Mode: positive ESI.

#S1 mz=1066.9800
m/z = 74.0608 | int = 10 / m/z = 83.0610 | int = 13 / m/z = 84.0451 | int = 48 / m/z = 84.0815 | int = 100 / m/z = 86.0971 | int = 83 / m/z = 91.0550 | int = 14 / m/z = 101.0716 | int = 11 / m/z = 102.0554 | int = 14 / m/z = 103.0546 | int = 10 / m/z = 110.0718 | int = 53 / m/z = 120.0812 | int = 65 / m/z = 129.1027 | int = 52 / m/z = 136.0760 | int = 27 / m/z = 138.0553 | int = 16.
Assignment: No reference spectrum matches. No formula scored well. By mass alone: 120.0812 C8H10N+, 110.0718 C5H8N3+, 103.0546 C8H7+, 102.0554 C4H8NO2+, 101.0716 C4H9N2O+, 91.0550 C7H7+, 86.0971 C5H12N+, 84.0815 C5H10N+, 84.0451 C4H6NO+, 83.0610 C4H7N2+, 74.0608 C3H8NO+. RT 155 s.

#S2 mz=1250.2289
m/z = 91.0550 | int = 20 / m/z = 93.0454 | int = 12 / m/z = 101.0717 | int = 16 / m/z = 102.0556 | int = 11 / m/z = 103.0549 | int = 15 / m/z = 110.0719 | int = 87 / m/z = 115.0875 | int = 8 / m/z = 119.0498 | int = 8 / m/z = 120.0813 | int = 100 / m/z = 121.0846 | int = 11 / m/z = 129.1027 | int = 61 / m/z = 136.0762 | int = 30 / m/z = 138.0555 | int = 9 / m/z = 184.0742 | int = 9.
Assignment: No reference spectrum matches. No formula scored well. By mass alone: 120.0813 C8H10N+, 115.0875 C5H11N2O+, 110.0719 C5H8N3+, 103.0549 C8H7+, 102.0556 C4H8NO2+, 101.0717 C4H9N2O+, 93.0454 C5H5N2+, 91.0550 C7H7+. RT 164 s.

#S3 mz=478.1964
m/z = 69.9811 | int = 7 / m/z = 86.0972 | int = 14 | ion = C5H12N+ / m/z = 175.0869 | int = 7 | ion = C10H11N2O+ / m/z = 209.1080 | int = 6 | ion = C14H13N2+ / m/z = 251.1186 | int = 7 | ion = C16H15N2O+ / m/z = 269.1290 | int = 6 | ion = C16H17N2O2+ / m/z = 297.1236 | int = 26 | ion = C17H17N2O3+ loss of C9H11NO3 / m/z = 304.1185 | int = 10 | ion = C16H18NO5+ loss of C10H10N2O / m/z = 337.2745 | int = 13 / m/z = 343.1297 | int = 11 | ion = C18H19N2O5+ loss of C8H9NO / m/z = 390.1815 | int = 6 | ion = C23H24N3O3+ loss of C3H4O3 / m/z = 450.2033 | int = 20 | ion = C25H28N3O5+ loss of CO / m/z = 460.1885 | int = 24 | ion = C26H26N3O5+ loss of H2O / m/z = 478.1982 | int = 100 | ion = C26H28N3O6+ precursor.
Assignment: Best ion formula, uncertain: C26H28N3O6+. RT 164 s.

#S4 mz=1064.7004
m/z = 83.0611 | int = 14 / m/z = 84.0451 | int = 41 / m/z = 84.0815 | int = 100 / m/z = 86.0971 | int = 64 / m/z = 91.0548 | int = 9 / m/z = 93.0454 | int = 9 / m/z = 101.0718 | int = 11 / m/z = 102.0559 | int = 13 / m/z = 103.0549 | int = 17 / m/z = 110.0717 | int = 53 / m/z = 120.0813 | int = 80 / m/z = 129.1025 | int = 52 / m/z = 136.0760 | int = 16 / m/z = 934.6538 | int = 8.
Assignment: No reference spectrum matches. No formula scored well. By mass alone: 120.0813 C8H10N+, 110.0717 C5H8N3+, 103.0549 C8H7+, 102.0559 C4H8NO2+, 101.0718 C4H9N2O+, 93.0454 C5H5N2+, 91.0548 C7H7+, 86.0971 C5H12N+, 84.0815 C5H10N+, 84.0451 C4H6NO+, 83.0611 C4H7N2+. RT 363 s.

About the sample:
Species: Mus musculus
MS platform: Q Exactive Plus
Study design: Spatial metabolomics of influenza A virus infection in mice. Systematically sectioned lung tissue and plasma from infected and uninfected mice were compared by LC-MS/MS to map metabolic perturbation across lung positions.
Material: lung tissue
Extract: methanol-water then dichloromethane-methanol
Latitude and longitude as deposited: 35.19 N, 97.44 W
Method: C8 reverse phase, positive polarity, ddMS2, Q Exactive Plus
Health: healthy
Treatment: uninfected control
Dataset: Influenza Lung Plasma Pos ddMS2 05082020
